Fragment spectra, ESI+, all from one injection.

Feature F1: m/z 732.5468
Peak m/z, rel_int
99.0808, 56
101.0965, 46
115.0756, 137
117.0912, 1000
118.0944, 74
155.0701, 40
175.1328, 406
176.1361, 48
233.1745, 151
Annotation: [M+NH4]+ of C36H74O13; best candidate, uncertain: PPG (12), CC(O)COC(C)COC(C)COC(C)COC(C)COC(C)COC(C)COC(C)COC(C)COC(C)COC(C)COC(C)CO. Class: Organooxygen compounds. Confidence 0.69. Retention 5.0 min.
Ranked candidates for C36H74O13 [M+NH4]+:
  PPG (12), CC(O)COC(C)COC(C)COC(C)COC(C)COC(C)COC(C)COC(C)COC(C)COC(C)COC(C)COC(C)CO (0.69)
  OCCCOCCCOCCCOCCCOCCCOCCCOCCCOCCCOCCCOCCCOCCCOCCCO (0.05)
  none of these (0.26)

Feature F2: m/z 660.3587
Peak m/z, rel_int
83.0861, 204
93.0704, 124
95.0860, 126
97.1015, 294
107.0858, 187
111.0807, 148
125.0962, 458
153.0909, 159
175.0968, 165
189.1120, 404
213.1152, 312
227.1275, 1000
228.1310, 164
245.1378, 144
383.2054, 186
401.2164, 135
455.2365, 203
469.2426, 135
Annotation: Best ion formula, uncertain: C32H54NO13+. The call may need more than this one scan. Confidence 0.61. Retention 4.9 min.

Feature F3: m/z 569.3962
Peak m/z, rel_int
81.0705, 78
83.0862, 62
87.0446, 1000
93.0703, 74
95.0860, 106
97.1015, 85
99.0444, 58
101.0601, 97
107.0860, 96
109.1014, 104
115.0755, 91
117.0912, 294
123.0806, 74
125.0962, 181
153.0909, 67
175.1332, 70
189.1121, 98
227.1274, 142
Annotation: By mass alone: 117.0912 C6H13O2+, 95.0860 C7H11+, 87.0446 C4H7O2+. Tentative formulas, best first: C32H58O6P+ 0.56; C34H53N2O5+ 0.15. If right, neutral C32H57O6P, [M+H]+. Retention 4.9 min.

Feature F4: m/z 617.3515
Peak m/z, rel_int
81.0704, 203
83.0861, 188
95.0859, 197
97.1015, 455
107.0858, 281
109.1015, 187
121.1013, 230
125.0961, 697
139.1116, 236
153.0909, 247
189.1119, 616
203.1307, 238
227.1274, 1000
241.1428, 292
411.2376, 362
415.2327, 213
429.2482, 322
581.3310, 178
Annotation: Precursor loses 2 H2O to 581.3310. Best ion formula, uncertain: C31H53O12+. Retention 5.0 min.

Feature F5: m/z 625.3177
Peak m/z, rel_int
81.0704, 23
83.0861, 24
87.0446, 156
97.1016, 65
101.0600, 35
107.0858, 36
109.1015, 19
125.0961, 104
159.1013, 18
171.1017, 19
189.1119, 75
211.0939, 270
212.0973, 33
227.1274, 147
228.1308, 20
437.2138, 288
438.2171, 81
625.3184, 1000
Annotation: Best ion formula, uncertain: C30H50NaO12+. Retention 4.9 min.

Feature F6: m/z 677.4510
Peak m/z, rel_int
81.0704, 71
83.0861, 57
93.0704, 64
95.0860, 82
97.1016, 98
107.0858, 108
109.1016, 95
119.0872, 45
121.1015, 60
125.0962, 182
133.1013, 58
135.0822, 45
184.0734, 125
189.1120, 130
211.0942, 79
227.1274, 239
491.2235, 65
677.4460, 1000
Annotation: By mass alone: 109.1016 C8H13+, 107.0858 C8H11+, 97.1016 C7H13+. Retention 5.0 min.

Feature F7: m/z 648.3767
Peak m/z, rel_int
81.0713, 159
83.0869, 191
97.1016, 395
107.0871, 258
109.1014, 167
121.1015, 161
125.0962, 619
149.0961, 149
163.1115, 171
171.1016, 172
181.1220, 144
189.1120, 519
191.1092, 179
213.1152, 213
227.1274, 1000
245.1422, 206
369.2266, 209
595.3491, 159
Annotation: By mass alone: 171.1016 C9H15O3+, 109.1014 C8H13+, 97.1016 C7H13+. Retention 4.8 min.

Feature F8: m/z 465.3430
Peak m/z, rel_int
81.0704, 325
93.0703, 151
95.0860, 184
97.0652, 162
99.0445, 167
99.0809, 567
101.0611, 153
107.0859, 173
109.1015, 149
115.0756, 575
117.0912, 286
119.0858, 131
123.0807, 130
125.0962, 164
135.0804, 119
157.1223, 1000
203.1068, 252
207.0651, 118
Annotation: Best ion formula, uncertain: C24H49O8+. Confidence 0.51. Retention 4.9 min.

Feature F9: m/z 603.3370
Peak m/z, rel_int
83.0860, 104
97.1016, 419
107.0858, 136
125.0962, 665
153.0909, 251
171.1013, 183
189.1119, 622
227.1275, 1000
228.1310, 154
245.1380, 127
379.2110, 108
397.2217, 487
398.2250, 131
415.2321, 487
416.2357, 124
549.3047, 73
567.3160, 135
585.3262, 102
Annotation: Precursor loses H2O to 585.3262, 2 H2O to 567.3160. Best ion formula, uncertain: C30H51O12+. Retention 4.9 min.

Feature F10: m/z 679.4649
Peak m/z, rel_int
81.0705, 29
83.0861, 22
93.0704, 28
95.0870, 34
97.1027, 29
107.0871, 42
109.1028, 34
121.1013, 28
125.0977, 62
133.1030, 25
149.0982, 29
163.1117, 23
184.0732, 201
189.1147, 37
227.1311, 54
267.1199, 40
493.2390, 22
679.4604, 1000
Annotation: By mass alone: 121.1013 C9H13+, 93.0704 C7H9+, 81.0705 C6H9+. Retention 4.9 min.

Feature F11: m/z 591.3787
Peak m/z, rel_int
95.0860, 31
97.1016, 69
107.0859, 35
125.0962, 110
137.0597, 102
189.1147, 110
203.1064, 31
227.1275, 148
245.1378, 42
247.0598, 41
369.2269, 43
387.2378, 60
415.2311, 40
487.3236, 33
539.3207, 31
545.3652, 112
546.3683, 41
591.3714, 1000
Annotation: By mass alone: 107.0859 C8H11+, 97.1016 C7H13+, 95.0860 C7H11+. Retention 4.9 min.

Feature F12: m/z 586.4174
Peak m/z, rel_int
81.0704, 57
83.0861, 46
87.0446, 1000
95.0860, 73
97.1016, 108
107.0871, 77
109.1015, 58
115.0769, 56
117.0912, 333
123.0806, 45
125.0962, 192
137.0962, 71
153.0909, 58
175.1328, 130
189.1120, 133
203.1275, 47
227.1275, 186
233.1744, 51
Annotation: Best ion formula, uncertain: C28H60NO11+. Confidence 0.59. Retention 4.9 min.

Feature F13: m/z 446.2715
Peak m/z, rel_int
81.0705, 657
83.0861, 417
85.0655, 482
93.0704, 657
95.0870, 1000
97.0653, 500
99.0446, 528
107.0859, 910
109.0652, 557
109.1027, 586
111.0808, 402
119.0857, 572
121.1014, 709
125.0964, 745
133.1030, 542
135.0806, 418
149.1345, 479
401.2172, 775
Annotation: By mass alone: 121.1014 C9H13+, 107.0859 C8H11+, 93.0704 C7H9+. Retention 4.9 min.

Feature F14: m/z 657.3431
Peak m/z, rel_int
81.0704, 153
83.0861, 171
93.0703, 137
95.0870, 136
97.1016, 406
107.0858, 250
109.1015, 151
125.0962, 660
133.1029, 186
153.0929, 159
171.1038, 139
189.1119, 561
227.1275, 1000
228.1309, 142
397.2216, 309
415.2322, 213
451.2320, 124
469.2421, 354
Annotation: By mass alone: 107.0858 C8H11+, 97.1016 C7H13+, 83.0861 C6H11+. Retention 5.0 min.

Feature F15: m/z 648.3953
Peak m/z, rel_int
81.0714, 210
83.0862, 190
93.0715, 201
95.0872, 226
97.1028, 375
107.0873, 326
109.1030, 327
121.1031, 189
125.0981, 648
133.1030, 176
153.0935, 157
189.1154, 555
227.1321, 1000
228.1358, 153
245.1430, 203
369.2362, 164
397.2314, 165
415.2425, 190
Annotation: Best ion formula, uncertain: C32H58NO12+. A better scan would help confirm this. Some main peaks are unassigned, so the spectrum may be mixed. Retention 4.9 min.

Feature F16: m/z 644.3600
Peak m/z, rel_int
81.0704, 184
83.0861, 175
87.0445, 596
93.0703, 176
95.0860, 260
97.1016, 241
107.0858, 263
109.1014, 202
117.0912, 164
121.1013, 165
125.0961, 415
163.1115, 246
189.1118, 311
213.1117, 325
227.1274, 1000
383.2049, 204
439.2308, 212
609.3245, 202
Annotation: Precursor loses H2O + NH3 to 609.3245. By mass alone: 107.0858 C8H11+, 95.0860 C7H11+, 87.0445 C4H7O2+. Tentative formulas, best first: C36H54NO7S+ 0.08. Retention 5.0 min.

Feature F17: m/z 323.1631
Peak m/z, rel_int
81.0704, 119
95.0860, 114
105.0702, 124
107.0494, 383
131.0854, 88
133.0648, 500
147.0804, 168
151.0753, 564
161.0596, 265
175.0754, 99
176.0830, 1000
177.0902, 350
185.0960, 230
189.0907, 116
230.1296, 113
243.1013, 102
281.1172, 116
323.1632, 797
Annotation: Precursor loses C3H6 to 281.1172. By mass alone: 107.0494 C7H7O+, 105.0702 C8H9+, 81.0704 C6H9+. Tentative formulas, best first: C21H23O3+ 0.42. Retention 5.0 min.

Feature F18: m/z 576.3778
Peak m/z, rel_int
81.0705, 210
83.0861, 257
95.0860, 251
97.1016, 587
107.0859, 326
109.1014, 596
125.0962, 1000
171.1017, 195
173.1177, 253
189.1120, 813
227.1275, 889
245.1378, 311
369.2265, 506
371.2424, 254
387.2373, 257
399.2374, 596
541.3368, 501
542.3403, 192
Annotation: Best ion formula, uncertain: C29H54NO10+. Retention 5.0 min.

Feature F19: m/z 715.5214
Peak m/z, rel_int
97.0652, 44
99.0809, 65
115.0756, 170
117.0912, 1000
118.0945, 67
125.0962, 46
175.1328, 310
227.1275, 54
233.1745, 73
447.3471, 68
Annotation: [M+H]+ of C36H74O13; best candidate, uncertain: PPG (12), CC(O)COC(C)COC(C)COC(C)COC(C)COC(C)COC(C)COC(C)COC(C)COC(C)COC(C)COC(C)CO. Confidence 0.67. Retention 5.0 min.
Ranked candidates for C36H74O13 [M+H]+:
  PPG (12), CC(O)COC(C)COC(C)COC(C)COC(C)COC(C)COC(C)COC(C)COC(C)COC(C)COC(C)COC(C)CO (0.67)
  none of these (0.33)

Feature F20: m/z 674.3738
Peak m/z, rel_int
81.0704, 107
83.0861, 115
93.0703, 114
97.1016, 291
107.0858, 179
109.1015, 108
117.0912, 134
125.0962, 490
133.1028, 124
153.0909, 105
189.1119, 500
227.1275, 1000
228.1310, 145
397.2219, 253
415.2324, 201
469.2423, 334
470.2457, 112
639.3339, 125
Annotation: Best ion formula, uncertain: C33H56NO13+. This ion alone may not settle the call. Confidence 0.76. Retention 5.0 min.

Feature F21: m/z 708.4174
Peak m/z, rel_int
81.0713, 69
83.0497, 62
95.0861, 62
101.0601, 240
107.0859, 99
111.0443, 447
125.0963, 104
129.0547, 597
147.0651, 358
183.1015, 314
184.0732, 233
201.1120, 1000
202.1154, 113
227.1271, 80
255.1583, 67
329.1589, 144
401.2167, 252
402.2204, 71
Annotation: C34H62NO14+; most likely C34H58O14 as [M+NH4]+. No structure assigned. Confidence 0.87. Retention 4.8 min.
Ranked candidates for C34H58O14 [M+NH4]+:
  O=C(CCCCC(=O)OCCCCOC(=O)CCCCC(=O)OCCCCOC(=O)CCCCC(=O)OCCCCO)OCCCCO (in silico) (0.14)
  none of these (0.86)

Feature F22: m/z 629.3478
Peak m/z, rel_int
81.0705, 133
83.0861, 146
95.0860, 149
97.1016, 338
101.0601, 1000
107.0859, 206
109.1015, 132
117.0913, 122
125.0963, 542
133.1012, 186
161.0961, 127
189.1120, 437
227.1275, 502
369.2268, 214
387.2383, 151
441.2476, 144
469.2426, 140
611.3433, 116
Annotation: By mass alone: 107.0859 C8H11+, 101.0601 C5H9O2+, 97.1016 C7H13+. Retention 4.9 min.

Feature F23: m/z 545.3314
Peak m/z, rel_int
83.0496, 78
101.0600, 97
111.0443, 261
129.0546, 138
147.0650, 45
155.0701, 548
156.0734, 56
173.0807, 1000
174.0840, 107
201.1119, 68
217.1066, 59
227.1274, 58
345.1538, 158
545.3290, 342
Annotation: Best ion formula, uncertain: C28H49O10+. Confidence 0.58. Retention 4.9 min.

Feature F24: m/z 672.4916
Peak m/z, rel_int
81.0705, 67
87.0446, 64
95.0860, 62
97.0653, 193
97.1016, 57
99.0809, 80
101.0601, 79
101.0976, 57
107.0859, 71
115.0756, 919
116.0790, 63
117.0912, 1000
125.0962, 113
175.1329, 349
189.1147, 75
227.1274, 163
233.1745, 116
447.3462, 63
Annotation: C33H70NO12+; most likely C33H66O12 as [M+NH4]+. No structure assigned. A better scan would help confirm this. Confidence 0.76. Retention 4.9 min.
Ranked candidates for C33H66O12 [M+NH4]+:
  CC(O)COC(C)COC(C)COC(C)COC(C)COC(C)COC(C)COC(C)COC(C)COC(C)COCC1CO1 (in silico) (0.11)
  none of these (0.89)

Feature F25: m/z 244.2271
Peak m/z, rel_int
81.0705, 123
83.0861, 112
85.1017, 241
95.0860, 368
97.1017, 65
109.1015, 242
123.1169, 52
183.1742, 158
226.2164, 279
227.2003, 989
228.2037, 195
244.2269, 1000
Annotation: Precursor loses NH3 to 227.2003, H2O to 226.2164. [M+H]+ of C14H29NO2; a weak lead is N-lauroylethanolamine, CCCCCCCCCCCC(=O)NCCO or something close to it. Class: Organonitrogen compounds. Confidence 0.52. Retention 5.0 min.
Ranked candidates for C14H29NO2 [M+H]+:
  N-lauroylethanolamine, CCCCCCCCCCCC(=O)NCCO (0.52)
  N-(3-hydroxypropyl)undecanamide, CCCCCCCCCCC(=O)NCCCO (0.11)
  2-aminoethyl dodecanoate, CCCCCCCCCCCC(=O)OCCN (0.05)
  none of these (0.32)

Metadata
Listed for the study as a whole: Homo sapiens, environmental samples
MS platform: Orbitrap (Q-Exactive)
Study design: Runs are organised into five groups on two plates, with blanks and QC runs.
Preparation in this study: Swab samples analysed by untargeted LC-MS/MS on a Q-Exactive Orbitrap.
Material: swab
Repository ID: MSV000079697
